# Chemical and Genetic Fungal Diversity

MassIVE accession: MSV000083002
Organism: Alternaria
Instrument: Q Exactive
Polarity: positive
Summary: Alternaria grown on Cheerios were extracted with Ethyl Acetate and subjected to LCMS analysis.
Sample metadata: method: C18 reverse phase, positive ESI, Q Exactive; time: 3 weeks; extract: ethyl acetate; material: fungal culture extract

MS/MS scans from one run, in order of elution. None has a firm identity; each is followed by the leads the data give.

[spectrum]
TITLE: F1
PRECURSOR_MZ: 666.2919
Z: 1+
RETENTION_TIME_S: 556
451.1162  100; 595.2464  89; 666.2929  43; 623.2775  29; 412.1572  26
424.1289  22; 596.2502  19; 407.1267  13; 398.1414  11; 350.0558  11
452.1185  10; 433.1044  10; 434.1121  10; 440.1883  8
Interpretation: No confident formula. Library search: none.

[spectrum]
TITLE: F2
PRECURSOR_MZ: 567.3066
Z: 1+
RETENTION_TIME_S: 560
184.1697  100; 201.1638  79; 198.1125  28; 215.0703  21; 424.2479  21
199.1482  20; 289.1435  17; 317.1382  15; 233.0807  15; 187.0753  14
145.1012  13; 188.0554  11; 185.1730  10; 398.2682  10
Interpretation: Tentative composition C32H43N2O7+.
Assigned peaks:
145.1012: C11H13+
184.1697: C11H22NO+
187.0753: C12H11O2+
188.0554: C7H10NO5+
198.1125: C10H16NO3+
199.1482: C15H19+
201.1638: C15H21+
215.0703: C13H11O3+
233.0807: C13H13O4+
289.1435: C17H21O4+
317.1382: C18H21O5+
398.2682: C25H36NO3+
424.2479: C26H34NO4+

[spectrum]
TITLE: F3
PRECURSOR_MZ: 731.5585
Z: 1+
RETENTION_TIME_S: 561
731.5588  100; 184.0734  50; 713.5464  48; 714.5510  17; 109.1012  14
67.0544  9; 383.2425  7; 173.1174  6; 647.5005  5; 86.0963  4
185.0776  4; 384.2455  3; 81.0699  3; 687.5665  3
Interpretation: Losses from the precursor: H2O to 713.5464. Fragments with one fitting formula: 173.1174 C9H17O3+, 109.1012 C8H13+, 86.0963 C5H12N+, 81.0699 C6H9+, 67.0544 C5H7+. No confident formula. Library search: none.

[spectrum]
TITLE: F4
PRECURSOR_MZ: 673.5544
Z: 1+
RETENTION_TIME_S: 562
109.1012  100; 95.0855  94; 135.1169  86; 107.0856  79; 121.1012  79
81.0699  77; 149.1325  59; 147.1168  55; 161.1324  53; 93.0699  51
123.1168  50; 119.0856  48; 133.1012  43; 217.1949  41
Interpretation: Tentative formulas, best first: C46H73O3+ (100% of fragment height). The first would be C46H72O3 as [M+H]+. If C46H73O3+: fragment formulas: 217.1949 C16H25+, 161.1324 C12H17+, 149.1325 C11H17+, 147.1168 C11H15+, 135.1169 C10H15+, 133.1012 C10H13+, 123.1168 C9H15+, 121.1012 C9H13+, 119.0856 C9H11+, 109.1012 C8H13+, 107.0856 C8H11+, 95.0855 C7H11+, 93.0699 C7H9+, 81.0699 C6H9+. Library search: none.

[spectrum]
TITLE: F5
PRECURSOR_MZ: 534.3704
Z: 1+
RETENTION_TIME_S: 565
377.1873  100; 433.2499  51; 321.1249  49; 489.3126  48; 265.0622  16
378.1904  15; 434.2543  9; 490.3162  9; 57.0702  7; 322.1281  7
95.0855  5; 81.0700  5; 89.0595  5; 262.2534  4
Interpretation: Losses from the precursor: C2H7N to 489.3126. Tentative formulas, best first: C31H53NO4P+ (82% of fragment height). The first would be C31H52NO4P as [M+H]+. If C31H53NO4P+: assigned ions: 489.3126 C29H46O4P+, 433.2499 C25H38O4P+, 377.1873 C21H30O4P+, 321.1249 C17H22O4P+, 265.0622 C13H14O4P+, 262.2534 C18H32N+, 95.0855 C7H11+, 81.0700 C6H9+, 57.0702 C4H9+. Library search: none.

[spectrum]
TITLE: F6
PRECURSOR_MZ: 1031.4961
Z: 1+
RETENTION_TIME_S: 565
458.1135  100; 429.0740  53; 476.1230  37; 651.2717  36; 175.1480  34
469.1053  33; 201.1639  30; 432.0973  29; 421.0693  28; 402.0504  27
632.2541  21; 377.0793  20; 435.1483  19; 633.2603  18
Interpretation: No confident formula. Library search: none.

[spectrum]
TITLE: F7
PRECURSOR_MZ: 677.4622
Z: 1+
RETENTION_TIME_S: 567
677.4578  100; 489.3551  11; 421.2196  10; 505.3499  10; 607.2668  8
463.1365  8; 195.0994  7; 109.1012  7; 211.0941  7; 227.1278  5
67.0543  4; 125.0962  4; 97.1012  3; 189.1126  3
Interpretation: Tentative composition C37H66NaO9+.
Assigned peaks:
67.0543: C5H7+
97.1012: C7H13+
109.1012: C8H13+
125.0962: C8H13O+
189.1126: C9H17O4+
195.0994: C9H16NaO3+
211.0941: C9H16NaO4+
227.1278: C12H19O4+
421.2196: C21H34NaO7+
489.3551: C28H50NaO5+
505.3499: C28H50NaO6+
677.4578: precursor

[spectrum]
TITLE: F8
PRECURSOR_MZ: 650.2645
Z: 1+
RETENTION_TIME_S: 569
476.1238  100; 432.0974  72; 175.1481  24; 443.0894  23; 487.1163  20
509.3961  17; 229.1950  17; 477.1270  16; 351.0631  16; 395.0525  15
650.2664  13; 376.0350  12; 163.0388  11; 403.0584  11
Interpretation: No confident formula. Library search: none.
